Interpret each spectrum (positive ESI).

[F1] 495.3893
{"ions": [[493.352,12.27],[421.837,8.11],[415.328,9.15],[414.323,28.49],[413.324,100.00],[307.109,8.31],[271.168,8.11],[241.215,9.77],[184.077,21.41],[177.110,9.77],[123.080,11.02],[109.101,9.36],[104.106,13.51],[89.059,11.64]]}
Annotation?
Low-mass fragments fit 109.101 C8H13+, 89.059 C4H9O2+. No confident formula. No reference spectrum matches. Eluted at 6.6 min.

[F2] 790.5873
{"ions": [[790.587,34.62,"C39H84NO14+ (precursor)"],[774.566,9.74],[773.559,18.12,"C39H81O14+"],[315.287,14.44],[272.266,9.41],[271.263,15.21,"C17H35O2+"],[227.237,11.87,"C15H31O+"],[221.139,12.57,"C10H21O5+"],[183.210,11.35,"C13H27+"],[177.112,42.04,"C8H17O4+"],[134.089,8.58],[133.086,100.00,"C6H13O3+"],[117.091,9.28,"C6H13O2+"],[89.059,32.30,"C4H9O2+"]]}
What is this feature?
Likely formula C39H80O14 ([M+NH4]+, ion C39H84NO14+). Class: Organooxygen compounds. Eluted at 6.8 min.
Ranked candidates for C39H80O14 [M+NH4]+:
  CCCCCCCCCCCCCOCCOCCOCCOCCOCCOCCOCCOCCOCCOCCOCCOCCOCCO 37%
  CC(C)CCCCCCCCCCOCCOCCOCCOCCOCCOCCOCCOCCOCCOCCOCCOCCOCCO 6%
  none of these 57%

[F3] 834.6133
{"ions": [[834.611,62.35,"C41H88NO15+ (precursor)"],[735.515,38.92],[315.288,14.86,"C19H39O3+"],[283.261,17.99],[271.264,16.94,"C17H35O2+"],[227.129,17.58,"C12H19O4+"],[183.212,14.01,"C13H27+"],[177.114,61.72],[175.100,22.80,"C11H13NO+•"],[135.089,14.86],[133.086,100.00,"C6H13O3+"],[117.089,13.81],[113.131,16.32],[89.060,44.14,"C4H9O2+"]]}
Identity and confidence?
Best ion formula, uncertain: C41H88NO15+. This scan alone may not settle the call. Eluted at 6.8 min.

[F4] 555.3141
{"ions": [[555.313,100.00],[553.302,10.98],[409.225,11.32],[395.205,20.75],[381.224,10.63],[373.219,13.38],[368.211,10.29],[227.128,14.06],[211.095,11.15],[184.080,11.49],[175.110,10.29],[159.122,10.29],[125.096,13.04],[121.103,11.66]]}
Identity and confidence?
Best ion formula, uncertain: C27H48NaO10+. This ion alone may not settle the call. Eluted at 4.8 min.

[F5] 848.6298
{"ions": [[848.630,79.05,"C42H90NO15+ (precursor)"],[831.602,22.74,"C42H87O15+"],[749.536,26.51],[329.305,14.61,"C20H41O3+"],[285.278,20.03,"C18H37O2+"],[241.253,18.23,"C16H33O+"],[221.137,25.61,"C10H21O5+"],[197.226,27.56,"C14H29+"],[177.112,88.72,"C8H17O4+"],[171.137,13.26],[133.085,100.00,"C6H13O3+"],[127.147,15.52],[89.060,32.08,"C4H9O2+"],[87.047,12.81]]}
Annotation?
Likely formula C42H86O15 ([M+NH4]+, ion C42H90NO15+). Class: Organooxygen compounds. Eluted at 7.1 min.
Ranked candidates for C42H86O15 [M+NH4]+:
  CCCCCCCCCCCCCCOCCOCCOCCOCCOCCOCCOCCOCCOCCOCCOCCOCCOCCOCCO 38%
  none of these 62%

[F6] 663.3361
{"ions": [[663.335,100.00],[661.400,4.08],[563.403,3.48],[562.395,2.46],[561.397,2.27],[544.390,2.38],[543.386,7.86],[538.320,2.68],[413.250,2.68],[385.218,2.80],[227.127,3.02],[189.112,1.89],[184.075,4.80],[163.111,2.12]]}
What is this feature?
No confident formula. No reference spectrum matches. Eluted at 6.1 min.

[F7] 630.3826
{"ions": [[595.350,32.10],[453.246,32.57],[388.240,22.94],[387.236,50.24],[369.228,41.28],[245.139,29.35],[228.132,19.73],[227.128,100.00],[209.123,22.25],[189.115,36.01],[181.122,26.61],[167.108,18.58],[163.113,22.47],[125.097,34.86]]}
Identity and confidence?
Low-mass fragments fit 167.108 C10H15O2+, 163.113 C11H15O+, 125.097 C8H13O+. No confident formula. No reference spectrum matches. Eluted at 5.5 min.

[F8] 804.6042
{"ions": [[804.605,42.11,"C40H86NO14+ (precursor)"],[787.579,30.05,"C40H83O14+"],[705.512,20.34,"C38H73O11+"],[329.304,15.16,"C20H41O3+"],[285.277,18.64],[241.251,12.57],[239.146,12.40],[221.137,18.47,"C10H21O5+"],[197.225,14.10],[177.111,40.60,"C8H17O4+"],[133.086,100.00,"C6H13O3+"],[117.092,12.40,"C6H13O2+"],[89.060,34.79,"C4H9O2+"],[87.045,10.88,"C4H7O2+"]]}
Best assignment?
Likely formula C40H82O14 ([M+NH4]+, ion C40H86NO14+). Eluted at 7.1 min.
Ranked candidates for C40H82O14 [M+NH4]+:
  CCCCCCCCCCCCCCOCCOCCOCCOCCOCCOCCOCCOCCOCCOCCOCCOCCOCCO 40%
  none of these 60%

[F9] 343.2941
{"ions": [[241.233,14.86],[240.231,100.00,"C15H30NO+"],[238.117,7.98],[190.952,11.98],[189.112,9.09],[185.137,8.20],[171.070,8.20],[161.096,7.76,"C11H13O+"],[157.104,11.98],[150.068,8.65],[135.076,9.53,"C4H11N2O3+"],[131.036,9.09],[99.042,7.76],[95.085,7.98,"C7H11+"]]}
Best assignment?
Best ion formula, uncertain: C19H39N2O3+. Eluted at 5.1 min.

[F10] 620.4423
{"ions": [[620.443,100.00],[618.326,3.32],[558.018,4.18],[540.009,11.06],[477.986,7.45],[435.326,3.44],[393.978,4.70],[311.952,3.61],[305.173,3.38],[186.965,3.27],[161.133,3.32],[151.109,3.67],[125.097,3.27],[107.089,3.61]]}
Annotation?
Low-mass fragments fit 161.133 C12H17+, 125.097 C8H13O+. No confident formula. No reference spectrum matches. Eluted at 6.9 min.

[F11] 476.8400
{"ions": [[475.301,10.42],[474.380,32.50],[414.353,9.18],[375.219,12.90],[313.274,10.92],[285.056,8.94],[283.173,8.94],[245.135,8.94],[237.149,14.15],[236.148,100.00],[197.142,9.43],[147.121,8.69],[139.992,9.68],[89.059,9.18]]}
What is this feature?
Low-mass fragments fit 89.059 C4H9O2+. No confident formula. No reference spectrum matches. Eluted at 6.4 min.

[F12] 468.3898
{"ions": [[451.360,9.34],[370.298,8.65],[369.294,16.35],[301.272,10.99],[283.175,41.06,"C12H27O7+"],[257.247,18.13,"C16H33O2+"],[239.146,9.06],[221.138,9.75],[213.220,12.63],[195.123,14.01,"C8H19O5+"],[177.111,50.83],[133.086,75.00],[89.059,100.00],[85.100,10.58,"C6H13+"]]}
What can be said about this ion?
Likely formula C24H50O7 ([M+NH4]+, ion C24H54NO7+). Class: Organooxygen compounds. Eluted at 6.6 min.
Ranked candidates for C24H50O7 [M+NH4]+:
  Hexaethylene glycol monododecyl ether, CCCCCCCCCCCCOCCOCCOCCOCCOCCOCCO 38%
  CCCCCCCCCCC(C)OCCOCCOCCOCCOCCOCCO (in silico) 5%
  none of these 57%

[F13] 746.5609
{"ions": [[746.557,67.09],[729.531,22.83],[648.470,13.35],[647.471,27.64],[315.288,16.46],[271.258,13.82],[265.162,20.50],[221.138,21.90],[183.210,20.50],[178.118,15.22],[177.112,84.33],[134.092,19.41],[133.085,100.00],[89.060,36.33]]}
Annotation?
Low-mass fragments fit 89.060 C4H9O2+. No confident formula. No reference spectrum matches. Eluted at 6.8 min.

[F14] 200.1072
{"ions": [[200.107,23.39,"C13H14NO+ (precursor)"],[182.106,8.70],[162.935,7.46],[155.086,6.22,"C12H11+"],[128.055,7.96],[110.054,18.91],[109.052,100.00,"C6H7NO+•"],[108.075,8.21],[108.045,32.08,"C6H6NO+"],[107.070,7.71],[106.065,37.57,"C7H8N+"],[105.071,8.95],[81.038,11.94],[58.896,8.21]]}
Identity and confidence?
Likely formula C13H13NO ([M+H]+, ion C13H14NO+). Class: Benzene and substituted derivatives. This scan alone may not settle the call. Eluted at 4.5 min.

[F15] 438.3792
{"ions": [[421.346,16.91],[239.150,69.58,"C10H23O6+"],[209.084,9.71],[195.124,17.44,"C8H19O5+"],[177.111,41.19],[151.096,30.93,"C6H15O4+"],[149.133,9.89,"C11H17+"],[139.072,9.17],[137.132,12.41,"C10H17+"],[134.090,11.87],[133.086,99.12],[97.099,10.79],[89.059,100.00],[85.100,15.28,"C6H13+"]]}
Annotation?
Likely formula C23H48O6 ([M+NH4]+, ion C23H52NO6+). Class: Organooxygen compounds. Eluted at 6.9 min.
Ranked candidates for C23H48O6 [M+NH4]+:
  2-[2-[2-[2-(2-tridecoxyethoxy)ethoxy]ethoxy]ethoxy]ethanol, CCCCCCCCCCCCCOCCOCCOCCOCCOCCO 38%
  CCCCCCCCCC(CCC)OCCOCCOCCOCCOCCO 3%
  CCCCCCCCC(CCCC)OCCOCCOCCOCCOCCO 3%
  none of these 56%

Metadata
Organism: Homo sapiens
Mass spectrometer: maXis
Preparation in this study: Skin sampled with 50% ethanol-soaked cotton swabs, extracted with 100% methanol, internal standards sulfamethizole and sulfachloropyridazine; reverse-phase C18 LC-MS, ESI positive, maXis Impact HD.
Side: Left
Clinical group: transplant recipients, chronic illness
Treatment: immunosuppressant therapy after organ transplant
Material: face skin swab
Time: clinic visit
Method: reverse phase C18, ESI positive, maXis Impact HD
Extract: methanol 100%
Title: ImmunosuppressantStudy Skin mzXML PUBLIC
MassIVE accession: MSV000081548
